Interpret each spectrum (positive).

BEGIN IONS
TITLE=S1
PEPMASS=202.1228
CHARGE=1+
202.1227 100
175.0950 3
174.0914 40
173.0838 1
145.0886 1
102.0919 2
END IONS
[M+H]+ of C13H15NO; best candidate, uncertain: 6-ethoxy-2,4-dimethylquinoline, CCOc1ccc2nc(C)cc(C)c2c1. Eluted at 711 s.
Fragment ions: 202.1227 = C13H16NO+ (precursor); 174.0914 = C11H12NO+ (C2H4 lost); 102.0919 = C5H12NO+ (C8H4 lost)
Structure candidates for C13H15NO [M+H]+, most likely first: 6-ethoxy-2,4-dimethylquinoline, CCOc1ccc2nc(C)cc(C)c2c1 66%; not listed 34%

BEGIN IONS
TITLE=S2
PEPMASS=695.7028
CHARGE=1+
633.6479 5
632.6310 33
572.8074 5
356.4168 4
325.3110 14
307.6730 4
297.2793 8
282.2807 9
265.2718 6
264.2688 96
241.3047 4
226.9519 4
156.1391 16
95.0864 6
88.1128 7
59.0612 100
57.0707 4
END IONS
C44H91N2O3+; most likely C44H87NO3 as [M+NH4]+. No structure assigned. Eluted at 711 s.
Fragment ions: 325.3110 = C21H41O2+; 297.2793 = C19H37O2+; 282.2807 = C18H36NO+; 264.2688 = C18H34N+; 156.1391 = C9H18NO+; 95.0864 = C7H11+; 88.1128 = C5H14N+; 59.0612 = C2H7N2+; 57.0707 = C4H9+

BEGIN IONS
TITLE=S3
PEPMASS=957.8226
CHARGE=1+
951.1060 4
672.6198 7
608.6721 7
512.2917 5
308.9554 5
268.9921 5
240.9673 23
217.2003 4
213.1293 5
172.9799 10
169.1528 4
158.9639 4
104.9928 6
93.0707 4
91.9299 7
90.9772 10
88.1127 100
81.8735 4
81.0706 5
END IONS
Best ion formula, uncertain: C59H109N2O7+. Another ion of the same compound would help confirm this. Eluted at 708 s.
Fragment ions: 608.6721 = C41H86NO+; 213.1293 = C15H17O+; 93.0707 = C7H9+; 88.1127 = C5H14N+; 81.0706 = C6H9+

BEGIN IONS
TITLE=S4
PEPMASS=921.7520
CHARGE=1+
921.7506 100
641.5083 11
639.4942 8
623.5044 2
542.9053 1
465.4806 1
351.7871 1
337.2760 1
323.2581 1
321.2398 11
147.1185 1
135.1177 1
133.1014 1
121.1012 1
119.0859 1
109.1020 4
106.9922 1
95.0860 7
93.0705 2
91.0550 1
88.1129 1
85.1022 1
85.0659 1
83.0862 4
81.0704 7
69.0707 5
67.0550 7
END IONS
The ion is C57H102NaO7+. Likely class: Glycerolipids. Eluted at 707 s.
Fragment ions: 921.7506 = C57H102NaO7+ (precursor); 337.2760 = C21H37O3+; 321.2398 = C18H34NaO3+; 147.1185 = C11H15+; 135.1177 = C10H15+; 133.1014 = C10H13+; 121.1012 = C9H13+; 119.0859 = C9H11+; 109.1020 = C8H13+; 95.0860 = C7H11+; 93.0705 = C7H9+; 91.0550 = C7H7+; 85.1022 = C6H13+; 85.0659 = C5H9O+; 83.0862 = C6H11+; 81.0704 = C6H9+; 69.0707 = C5H9+; 67.0550 = C5H7+

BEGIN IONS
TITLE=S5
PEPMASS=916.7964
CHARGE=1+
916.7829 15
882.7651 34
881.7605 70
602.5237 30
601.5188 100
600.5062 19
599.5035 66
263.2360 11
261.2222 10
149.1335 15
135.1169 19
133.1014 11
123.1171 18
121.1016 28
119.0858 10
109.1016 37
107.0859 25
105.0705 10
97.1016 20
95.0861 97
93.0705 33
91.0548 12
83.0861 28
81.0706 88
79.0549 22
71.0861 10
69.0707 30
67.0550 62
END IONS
Best ion formula, uncertain: C57H106NO7+. Eluted at 709 s.
Fragment ions: 881.7605 = C57H101O6+ (H2O + NH3 lost); 601.5188 = C39H69O4+; 599.5035 = C39H67O4+; 261.2222 = C18H29O+; 149.1335 = C11H17+; 135.1169 = C10H15+; 133.1014 = C10H13+; 123.1171 = C9H15+; 121.1016 = C9H13+; 119.0858 = C9H11+; 109.1016 = C8H13+; 107.0859 = C8H11+; 105.0705 = C8H9+; 97.1016 = C7H13+; 95.0861 = C7H11+; 93.0705 = C7H9+; 91.0548 = C7H7+; 83.0861 = C6H11+; 81.0706 = C6H9+; 79.0549 = C6H7+; 71.0861 = C5H11+; 69.0707 = C5H9+; 67.0550 = C5H7+

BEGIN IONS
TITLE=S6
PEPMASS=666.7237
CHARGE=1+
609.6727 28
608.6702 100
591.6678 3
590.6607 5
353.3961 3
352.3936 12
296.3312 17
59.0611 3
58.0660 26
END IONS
Fragments with one fitting formula: 58.0660 C3H8N+. Tentative formulas, best first: C43H92N3O+ (score 0.18, explains 73%). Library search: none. Eluted at 711 s.

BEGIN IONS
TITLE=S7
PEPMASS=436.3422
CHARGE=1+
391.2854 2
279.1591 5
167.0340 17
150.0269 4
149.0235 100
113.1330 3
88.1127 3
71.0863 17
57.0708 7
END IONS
C26H46NO4+; most likely C26H42O4 as [M+NH4]+. No structure assigned. Likely class: Benzene and substituted derivatives. Eluted at 710 s.
Fragment ions: 279.1591 = C16H23O4+ (C10H23N lost); 167.0340 = C8H7O4+; 149.0235 = C8H5O3+; 71.0863 = C5H11+; 57.0708 = C4H9+
Structure candidates for C26H42O4 [M+NH4]+, most likely first: Dinonyl phthalate, CCCCCCCCCOC(=O)c1ccccc1C(=O)OCCCCCCCCC 11%; Octyl decyl phthalate, CCCCCCCCCCOC(=O)c1ccccc1C(=O)OCCCCCCCC 5%; 1-O-heptyl 2-O-undecyl benzene-1,2-dicarboxylate, CCCCCCCCCCCOC(=O)c1ccccc1C(=O)OCCCCCCC 4%; bis(2-ethylheptyl) benzene-1,2-dicarboxylate, CCCCCC(CC)COC(=O)c1ccccc1C(=O)OCC(CC)CCCCC 3%; not listed 77%

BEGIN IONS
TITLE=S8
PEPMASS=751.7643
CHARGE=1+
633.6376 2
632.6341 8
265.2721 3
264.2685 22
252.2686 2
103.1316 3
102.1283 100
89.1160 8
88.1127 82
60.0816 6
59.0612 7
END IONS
C48H99N2O3+; most likely C48H95NO3 as [M+NH4]+. No structure assigned. A better scan would help confirm this. Eluted at 709 s.
Fragment ions: 264.2685 = C18H34N+; 102.1283 = C6H16N+; 88.1127 = C5H14N+; 60.0816 = C3H10N+; 59.0612 = C2H7N2+

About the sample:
Sample origin: Homo sapiens
Run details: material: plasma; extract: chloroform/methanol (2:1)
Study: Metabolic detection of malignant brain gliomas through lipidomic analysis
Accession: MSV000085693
